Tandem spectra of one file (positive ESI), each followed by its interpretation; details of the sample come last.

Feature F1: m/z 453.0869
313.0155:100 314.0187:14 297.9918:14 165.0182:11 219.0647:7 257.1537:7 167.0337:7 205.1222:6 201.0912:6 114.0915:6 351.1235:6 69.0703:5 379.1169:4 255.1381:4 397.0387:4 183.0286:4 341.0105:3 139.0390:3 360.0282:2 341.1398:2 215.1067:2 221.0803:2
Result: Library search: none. Formula: undetermined. By mass alone: 114.0915 C6H12NO+, 69.0703 C5H9+. tR 3.3 min.

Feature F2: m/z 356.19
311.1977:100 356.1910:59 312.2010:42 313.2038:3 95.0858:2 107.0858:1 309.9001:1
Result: C20H28NaO4+; most likely C20H28O4 as [M+Na]+. No structure assigned. What was isolated is the M+1 isotope of that ion. tR 5.2 min.

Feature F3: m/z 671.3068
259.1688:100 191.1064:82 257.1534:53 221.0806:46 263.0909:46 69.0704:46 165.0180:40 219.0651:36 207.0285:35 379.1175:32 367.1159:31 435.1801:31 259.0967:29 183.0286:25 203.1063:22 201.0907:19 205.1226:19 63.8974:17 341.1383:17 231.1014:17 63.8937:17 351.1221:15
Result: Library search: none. Formula: undetermined. By mass alone: 165.0180 C8H5O4+, 69.0704 C5H9+. tR 3.3 min.

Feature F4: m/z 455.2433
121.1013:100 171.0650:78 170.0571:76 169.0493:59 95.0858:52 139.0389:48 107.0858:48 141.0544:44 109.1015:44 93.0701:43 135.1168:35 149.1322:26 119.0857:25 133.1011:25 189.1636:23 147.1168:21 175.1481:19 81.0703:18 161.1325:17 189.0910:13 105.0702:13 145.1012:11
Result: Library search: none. Formula: undetermined. By mass alone: 161.1325 C12H17+, 149.1322 C11H17+, 147.1168 C11H15+, 145.1012 C11H13+, 141.0544 C7H9O3+, 139.0389 C7H7O3+, 135.1168 C10H15+, 133.1011 C10H13+, 119.0857 C9H11+, 109.1015 C8H13+, 107.0858 C8H11+, 105.0702 C8H9+, 95.0858 C7H11+, 93.0701 C7H9+, 81.0703 C6H9+. tR 4.8 min.

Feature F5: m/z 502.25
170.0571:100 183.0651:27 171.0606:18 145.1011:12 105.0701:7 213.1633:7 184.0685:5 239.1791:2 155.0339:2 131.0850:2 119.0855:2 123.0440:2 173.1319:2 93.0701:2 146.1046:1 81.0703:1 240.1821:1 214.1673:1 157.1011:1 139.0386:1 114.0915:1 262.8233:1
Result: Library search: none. Formula: undetermined. By mass alone: 145.1011 C11H13+, 105.0701 C8H9+. tR 4.0 min.

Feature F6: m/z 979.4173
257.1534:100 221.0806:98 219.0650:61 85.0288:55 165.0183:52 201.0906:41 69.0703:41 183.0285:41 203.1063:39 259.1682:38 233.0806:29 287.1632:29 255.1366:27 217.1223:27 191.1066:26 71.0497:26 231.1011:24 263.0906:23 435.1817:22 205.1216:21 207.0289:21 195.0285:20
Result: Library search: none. Formula: undetermined. By mass alone: 85.0288 C4H5O2+, 71.0497 C4H7O+, 69.0703 C5H9+. tR 3.3 min.

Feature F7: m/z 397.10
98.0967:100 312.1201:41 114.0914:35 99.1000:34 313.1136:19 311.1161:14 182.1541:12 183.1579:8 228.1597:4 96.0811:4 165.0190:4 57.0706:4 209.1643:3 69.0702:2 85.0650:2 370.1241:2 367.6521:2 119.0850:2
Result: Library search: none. Formula: undetermined. By mass alone: 114.0914 C6H12NO+, 98.0967 C6H12N+. tR 3.3 min.

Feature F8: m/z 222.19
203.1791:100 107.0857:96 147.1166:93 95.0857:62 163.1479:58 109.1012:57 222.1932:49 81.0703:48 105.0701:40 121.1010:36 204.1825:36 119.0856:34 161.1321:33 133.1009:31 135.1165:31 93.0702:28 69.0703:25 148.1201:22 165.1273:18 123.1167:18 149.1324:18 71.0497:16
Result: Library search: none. Formula: undetermined. tR 3.3 min.

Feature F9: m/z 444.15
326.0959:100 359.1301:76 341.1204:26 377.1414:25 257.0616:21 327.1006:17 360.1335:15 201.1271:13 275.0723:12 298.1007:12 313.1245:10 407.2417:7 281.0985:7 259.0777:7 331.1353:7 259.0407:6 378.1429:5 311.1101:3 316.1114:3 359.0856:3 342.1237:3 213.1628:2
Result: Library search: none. Formula: undetermined. tR 4.2 min.

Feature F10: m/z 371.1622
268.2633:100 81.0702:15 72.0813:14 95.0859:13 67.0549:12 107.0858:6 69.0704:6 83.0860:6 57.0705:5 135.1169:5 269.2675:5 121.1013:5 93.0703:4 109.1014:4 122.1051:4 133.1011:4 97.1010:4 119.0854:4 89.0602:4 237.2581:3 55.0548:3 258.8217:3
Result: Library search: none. Formula: undetermined. By mass alone: 135.1169 C10H15+, 107.0858 C8H11+, 95.0859 C7H11+, 83.0860 C6H11+, 81.0702 C6H9+, 72.0813 C4H10N+, 69.0704 C5H9+, 67.0549 C5H7+, 57.0705 C4H9+. tR 5.2 min.

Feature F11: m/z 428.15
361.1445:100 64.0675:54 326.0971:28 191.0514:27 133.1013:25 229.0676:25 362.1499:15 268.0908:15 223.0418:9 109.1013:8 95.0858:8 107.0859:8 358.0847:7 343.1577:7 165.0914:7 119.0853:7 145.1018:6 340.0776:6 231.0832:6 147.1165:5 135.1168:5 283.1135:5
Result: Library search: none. Formula: undetermined. By mass alone: 165.0914 C10H13O2+, 147.1165 C11H15+, 145.1018 C11H13+, 133.1013 C10H13+, 119.0853 C9H11+, 109.1013 C8H13+, 107.0859 C8H11+, 95.0858 C7H11+. tR 4.8 min.

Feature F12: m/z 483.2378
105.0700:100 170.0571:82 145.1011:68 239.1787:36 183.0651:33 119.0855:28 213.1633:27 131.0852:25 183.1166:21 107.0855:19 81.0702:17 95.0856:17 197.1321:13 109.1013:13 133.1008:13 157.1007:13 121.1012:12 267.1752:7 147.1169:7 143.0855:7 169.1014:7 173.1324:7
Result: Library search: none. Formula: undetermined. By mass alone: 173.1324 C13H17+, 169.1014 C13H13+, 147.1169 C11H15+, 145.1011 C11H13+, 143.0855 C11H11+, 133.1008 C10H13+, 131.0852 C10H11+, 119.0855 C9H11+, 109.1013 C8H13+, 107.0855 C8H11+, 105.0700 C8H9+, 95.0856 C7H11+, 81.0702 C6H9+. tR 4.9 min.

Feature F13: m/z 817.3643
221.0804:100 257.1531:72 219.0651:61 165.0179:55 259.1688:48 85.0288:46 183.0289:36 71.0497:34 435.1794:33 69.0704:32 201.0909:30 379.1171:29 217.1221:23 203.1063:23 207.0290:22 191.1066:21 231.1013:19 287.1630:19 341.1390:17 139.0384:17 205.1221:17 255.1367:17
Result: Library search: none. Formula: undetermined. By mass alone: 85.0288 C4H5O2+, 71.0497 C4H7O+, 69.0704 C5H9+. tR 3.3 min.

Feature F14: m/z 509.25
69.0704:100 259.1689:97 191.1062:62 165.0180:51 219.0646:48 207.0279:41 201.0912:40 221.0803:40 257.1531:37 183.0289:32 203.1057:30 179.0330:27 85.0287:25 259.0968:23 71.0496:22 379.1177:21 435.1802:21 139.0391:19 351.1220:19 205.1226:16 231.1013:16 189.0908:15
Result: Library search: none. Formula: undetermined. By mass alone: 165.0180 C8H5O4+, 139.0391 C7H7O3+, 85.0287 C4H5O2+, 71.0496 C4H7O+, 69.0704 C5H9+. tR 3.3 min.

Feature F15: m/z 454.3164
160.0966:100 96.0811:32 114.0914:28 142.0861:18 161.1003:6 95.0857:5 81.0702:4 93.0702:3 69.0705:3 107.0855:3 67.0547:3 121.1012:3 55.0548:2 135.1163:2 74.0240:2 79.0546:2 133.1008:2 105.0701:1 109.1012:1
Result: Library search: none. Formula: undetermined. By mass alone: 160.0966 C7H14NO3+, 142.0861 C7H12NO2+, 114.0914 C6H12NO+, 96.0811 C6H10N+, 95.0857 C7H11+. tR 3.6 min.

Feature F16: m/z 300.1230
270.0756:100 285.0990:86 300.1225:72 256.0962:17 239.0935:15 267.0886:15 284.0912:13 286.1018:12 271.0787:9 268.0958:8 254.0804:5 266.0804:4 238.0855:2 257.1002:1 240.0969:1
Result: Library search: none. Formula: undetermined. tR 3.3 min.

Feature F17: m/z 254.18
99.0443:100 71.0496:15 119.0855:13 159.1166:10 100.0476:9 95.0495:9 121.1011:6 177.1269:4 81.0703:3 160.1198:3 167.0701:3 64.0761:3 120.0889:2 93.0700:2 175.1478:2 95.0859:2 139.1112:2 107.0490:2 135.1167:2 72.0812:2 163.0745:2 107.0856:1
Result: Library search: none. Formula: undetermined. tR 3.2 min.

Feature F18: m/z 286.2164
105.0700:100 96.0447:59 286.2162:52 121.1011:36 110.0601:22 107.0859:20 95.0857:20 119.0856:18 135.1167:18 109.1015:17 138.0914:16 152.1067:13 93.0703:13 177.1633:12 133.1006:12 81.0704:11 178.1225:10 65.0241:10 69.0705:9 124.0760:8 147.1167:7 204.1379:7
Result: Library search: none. Formula: undetermined. By mass alone: 152.1067 C9H14NO+, 147.1167 C11H15+, 138.0914 C8H12NO+, 135.1167 C10H15+, 124.0760 C7H10NO+, 119.0856 C9H11+, 110.0601 C6H8NO+, 109.1015 C8H13+, 107.0859 C8H11+, 105.0700 C8H9+, 96.0447 C5H6NO+, 95.0857 C7H11+, 93.0703 C7H9+, 81.0704 C6H9+, 69.0705 C5H9+. tR 3.8 min.

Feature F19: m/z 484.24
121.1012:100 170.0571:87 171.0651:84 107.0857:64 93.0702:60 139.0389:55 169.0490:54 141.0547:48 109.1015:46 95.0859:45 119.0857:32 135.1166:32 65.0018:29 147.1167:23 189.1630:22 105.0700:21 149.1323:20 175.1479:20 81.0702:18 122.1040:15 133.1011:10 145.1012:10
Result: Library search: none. Formula: undetermined. By mass alone: 149.1323 C11H17+, 147.1167 C11H15+, 145.1012 C11H13+, 141.0547 C7H9O3+, 139.0389 C7H7O3+, 135.1166 C10H15+, 133.1011 C10H13+, 119.0857 C9H11+, 109.1015 C8H13+, 107.0857 C8H11+, 105.0700 C8H9+, 95.0859 C7H11+, 93.0702 C7H9+, 81.0702 C6H9+. tR 4.8 min.

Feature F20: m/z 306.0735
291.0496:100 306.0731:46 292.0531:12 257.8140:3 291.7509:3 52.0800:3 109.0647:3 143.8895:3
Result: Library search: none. Formula: undetermined. tR 3.2 min.

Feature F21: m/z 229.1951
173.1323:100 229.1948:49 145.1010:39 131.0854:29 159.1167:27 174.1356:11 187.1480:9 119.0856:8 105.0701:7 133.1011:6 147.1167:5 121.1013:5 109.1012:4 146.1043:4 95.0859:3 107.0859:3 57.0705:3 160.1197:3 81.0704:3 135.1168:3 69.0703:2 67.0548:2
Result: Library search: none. Formula: undetermined. By mass alone: 173.1323 C13H17+, 159.1167 C12H15+, 145.1010 C11H13+, 133.1011 C10H13+, 131.0854 C10H11+, 119.0856 C9H11+, 105.0701 C8H9+. tR 5.1 min.

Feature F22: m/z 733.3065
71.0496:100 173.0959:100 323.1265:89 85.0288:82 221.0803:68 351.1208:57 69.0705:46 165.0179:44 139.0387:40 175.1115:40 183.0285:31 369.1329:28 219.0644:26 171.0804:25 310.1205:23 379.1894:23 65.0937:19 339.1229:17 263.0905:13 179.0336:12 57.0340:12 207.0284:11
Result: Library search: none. Formula: undetermined. By mass alone: 85.0288 C4H5O2+, 71.0496 C4H7O+, 69.0705 C5H9+, 57.0340 C3H5O+. tR 3.5 min.

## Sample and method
Organism or sample type: Euphorbiaceae
Mass spectrometer: Q-Exactive Plus
Study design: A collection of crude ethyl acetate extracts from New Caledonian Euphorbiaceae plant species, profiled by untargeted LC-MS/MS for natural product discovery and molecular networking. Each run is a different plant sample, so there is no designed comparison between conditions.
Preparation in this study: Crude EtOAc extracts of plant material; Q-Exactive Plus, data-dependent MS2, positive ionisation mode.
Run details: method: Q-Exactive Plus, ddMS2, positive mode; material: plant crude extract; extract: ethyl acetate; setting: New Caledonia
Title: New Caledonian Euphorbiaceae part1
Tags: euphorbiaceae, new-caledonia
